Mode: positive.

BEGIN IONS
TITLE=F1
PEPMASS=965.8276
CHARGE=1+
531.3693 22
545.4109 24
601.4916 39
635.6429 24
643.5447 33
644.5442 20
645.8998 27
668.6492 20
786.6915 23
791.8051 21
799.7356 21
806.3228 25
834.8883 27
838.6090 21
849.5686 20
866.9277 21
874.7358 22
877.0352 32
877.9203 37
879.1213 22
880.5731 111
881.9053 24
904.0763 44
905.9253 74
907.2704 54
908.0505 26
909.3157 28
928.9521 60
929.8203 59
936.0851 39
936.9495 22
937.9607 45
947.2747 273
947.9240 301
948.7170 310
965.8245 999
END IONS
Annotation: Tentative composition C61H109N2O6+. This ion alone may not settle the call. It comes off at 27.4 min.

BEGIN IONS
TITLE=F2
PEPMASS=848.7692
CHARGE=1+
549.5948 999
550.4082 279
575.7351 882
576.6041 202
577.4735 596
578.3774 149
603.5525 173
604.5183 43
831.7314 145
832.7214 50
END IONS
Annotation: Tentative composition C53H102NO6+. It comes off at 27.4 min.

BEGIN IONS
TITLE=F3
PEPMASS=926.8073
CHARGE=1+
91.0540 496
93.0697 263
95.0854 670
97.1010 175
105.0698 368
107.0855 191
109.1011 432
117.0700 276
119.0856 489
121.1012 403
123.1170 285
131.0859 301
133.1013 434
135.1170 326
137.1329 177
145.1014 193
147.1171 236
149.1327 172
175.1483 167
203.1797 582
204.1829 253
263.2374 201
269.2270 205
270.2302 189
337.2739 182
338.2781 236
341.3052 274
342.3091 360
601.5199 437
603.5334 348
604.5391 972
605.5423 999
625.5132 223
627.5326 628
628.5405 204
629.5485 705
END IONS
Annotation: Composition C59H106NO6+; not identified further. Class: Glycerolipids. What was isolated is the M+2 isotope of that ion. (p = 0.92). It comes off at 27.5 min.

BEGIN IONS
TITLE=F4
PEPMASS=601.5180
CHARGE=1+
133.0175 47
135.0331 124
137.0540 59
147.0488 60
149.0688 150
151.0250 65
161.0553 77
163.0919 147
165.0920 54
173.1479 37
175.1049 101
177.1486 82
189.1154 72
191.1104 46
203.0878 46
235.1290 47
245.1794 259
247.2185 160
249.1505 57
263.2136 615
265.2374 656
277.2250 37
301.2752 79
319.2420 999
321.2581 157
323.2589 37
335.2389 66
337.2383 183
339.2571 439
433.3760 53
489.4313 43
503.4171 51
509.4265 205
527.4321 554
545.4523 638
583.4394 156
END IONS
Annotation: Tentative composition C39H69O4+. A better scan would help confirm this. Some main peaks are unassigned, so the spectrum may be mixed. It comes off at 27.5 min.

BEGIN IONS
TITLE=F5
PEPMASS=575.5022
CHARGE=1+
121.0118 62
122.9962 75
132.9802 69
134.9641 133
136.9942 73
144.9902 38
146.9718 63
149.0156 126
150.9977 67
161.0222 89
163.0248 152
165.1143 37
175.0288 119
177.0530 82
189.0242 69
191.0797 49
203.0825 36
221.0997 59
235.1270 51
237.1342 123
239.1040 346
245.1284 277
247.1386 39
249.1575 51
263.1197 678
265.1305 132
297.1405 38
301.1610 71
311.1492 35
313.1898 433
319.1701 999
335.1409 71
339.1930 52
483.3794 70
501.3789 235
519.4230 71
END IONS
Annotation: Composition C37H67O4+; not identified further. A better scan would help confirm this. Some main peaks are unassigned, so the spectrum may be mixed. It comes off at 27.5 min.

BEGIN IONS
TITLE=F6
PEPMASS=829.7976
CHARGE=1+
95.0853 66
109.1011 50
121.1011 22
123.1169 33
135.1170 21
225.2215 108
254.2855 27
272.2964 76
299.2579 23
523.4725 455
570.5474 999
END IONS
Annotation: Small ions: 109.1011 C8H13+, 95.0853 C7H11+. It comes off at 27.5 min.

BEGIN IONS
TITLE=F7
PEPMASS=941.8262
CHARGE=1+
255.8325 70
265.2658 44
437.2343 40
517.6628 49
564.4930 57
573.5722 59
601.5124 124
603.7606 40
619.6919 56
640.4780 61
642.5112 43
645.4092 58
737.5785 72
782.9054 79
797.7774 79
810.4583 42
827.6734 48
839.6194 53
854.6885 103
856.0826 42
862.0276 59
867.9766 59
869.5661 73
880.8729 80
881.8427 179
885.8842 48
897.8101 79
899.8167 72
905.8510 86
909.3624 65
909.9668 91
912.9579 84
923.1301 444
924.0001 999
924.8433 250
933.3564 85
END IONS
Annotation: Tentative composition C59H109N2O6+. This ion alone may not settle the call. It comes off at 27.5 min.

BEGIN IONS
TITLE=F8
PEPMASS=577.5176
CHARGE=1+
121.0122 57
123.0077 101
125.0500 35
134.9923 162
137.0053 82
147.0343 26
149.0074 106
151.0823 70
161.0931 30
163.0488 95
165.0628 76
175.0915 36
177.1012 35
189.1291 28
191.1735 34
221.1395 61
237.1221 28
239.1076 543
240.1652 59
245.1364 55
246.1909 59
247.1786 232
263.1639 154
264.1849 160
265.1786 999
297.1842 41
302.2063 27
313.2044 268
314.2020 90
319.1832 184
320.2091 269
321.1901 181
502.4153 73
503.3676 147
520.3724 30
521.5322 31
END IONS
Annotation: Composition C37H69O4+; not identified further. A better scan would help confirm this. It comes off at 27.6 min.

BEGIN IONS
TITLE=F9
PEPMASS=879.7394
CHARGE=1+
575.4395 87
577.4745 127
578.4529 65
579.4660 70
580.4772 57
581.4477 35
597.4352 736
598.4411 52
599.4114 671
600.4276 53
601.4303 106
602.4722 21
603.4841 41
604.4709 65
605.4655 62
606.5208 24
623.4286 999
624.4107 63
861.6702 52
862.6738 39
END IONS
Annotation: Composition C55H100NaO6+; not identified further. A better scan would help confirm this. Some main peaks are unassigned, so the spectrum may be mixed. It comes off at 27.6 min.

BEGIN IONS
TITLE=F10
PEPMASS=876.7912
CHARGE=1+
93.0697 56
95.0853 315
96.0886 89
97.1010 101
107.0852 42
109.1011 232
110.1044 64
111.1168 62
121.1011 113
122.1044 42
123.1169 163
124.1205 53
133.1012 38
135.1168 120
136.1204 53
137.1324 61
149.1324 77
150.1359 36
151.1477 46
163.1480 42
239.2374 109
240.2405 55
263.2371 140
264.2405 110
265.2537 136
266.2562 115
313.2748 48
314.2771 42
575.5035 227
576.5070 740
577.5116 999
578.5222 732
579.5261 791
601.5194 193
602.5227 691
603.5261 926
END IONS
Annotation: Tentative composition C55H104NO6+. What was isolated is the M+2 isotope of that ion. It comes off at 27.6 min.

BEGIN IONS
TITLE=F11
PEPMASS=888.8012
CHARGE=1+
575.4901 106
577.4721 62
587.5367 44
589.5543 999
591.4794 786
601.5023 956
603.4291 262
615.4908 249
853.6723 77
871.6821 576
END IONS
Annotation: Tentative composition C56H106NO6+. It comes off at 27.7 min.

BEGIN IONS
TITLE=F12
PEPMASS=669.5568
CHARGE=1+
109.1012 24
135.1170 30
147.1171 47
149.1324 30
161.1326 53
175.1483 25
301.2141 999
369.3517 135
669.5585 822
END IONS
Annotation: A weak lead: CE 18:3, C45H74O2, [M+Na]+. (p = 0.55). It comes off at 27.8 min.
Peaks: m/z 147.1171 C11H15+; m/z 161.1326 C12H17+; m/z 301.2141 C18H30NaO2+; m/z 369.3517 C27H45+; m/z 669.5585 C45H74NaO2+ (precursor)

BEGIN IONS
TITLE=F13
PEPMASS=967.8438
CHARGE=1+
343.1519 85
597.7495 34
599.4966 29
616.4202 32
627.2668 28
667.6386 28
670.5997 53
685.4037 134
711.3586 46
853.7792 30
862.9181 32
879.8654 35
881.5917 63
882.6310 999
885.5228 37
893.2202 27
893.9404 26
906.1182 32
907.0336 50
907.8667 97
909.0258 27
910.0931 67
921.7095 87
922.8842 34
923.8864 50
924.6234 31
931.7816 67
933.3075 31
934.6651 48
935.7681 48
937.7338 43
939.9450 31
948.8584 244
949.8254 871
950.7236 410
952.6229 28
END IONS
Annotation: Tentative composition C61H111N2O6+. This ion alone may not settle the call. It comes off at 27.8 min.

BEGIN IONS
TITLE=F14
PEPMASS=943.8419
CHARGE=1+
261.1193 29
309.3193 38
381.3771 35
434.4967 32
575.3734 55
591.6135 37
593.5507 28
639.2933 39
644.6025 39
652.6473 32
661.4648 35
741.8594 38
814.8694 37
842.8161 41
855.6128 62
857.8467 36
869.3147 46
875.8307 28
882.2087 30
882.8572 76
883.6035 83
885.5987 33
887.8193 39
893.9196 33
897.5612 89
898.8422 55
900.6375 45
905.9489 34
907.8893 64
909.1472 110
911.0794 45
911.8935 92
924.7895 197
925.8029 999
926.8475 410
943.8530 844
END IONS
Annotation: Tentative composition C59H111N2O6+. This ion alone may not settle the call. It comes off at 27.9 min.

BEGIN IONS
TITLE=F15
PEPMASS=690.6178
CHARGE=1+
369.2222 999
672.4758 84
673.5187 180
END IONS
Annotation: Tentative composition C47H80NO2+. It comes off at 28.0 min.

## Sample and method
Species: Homo sapiens
MS platform: LTQ Velos ETD
Material: blood plasma
Method: LC-MS/MS lipidomics positive mode
Clinical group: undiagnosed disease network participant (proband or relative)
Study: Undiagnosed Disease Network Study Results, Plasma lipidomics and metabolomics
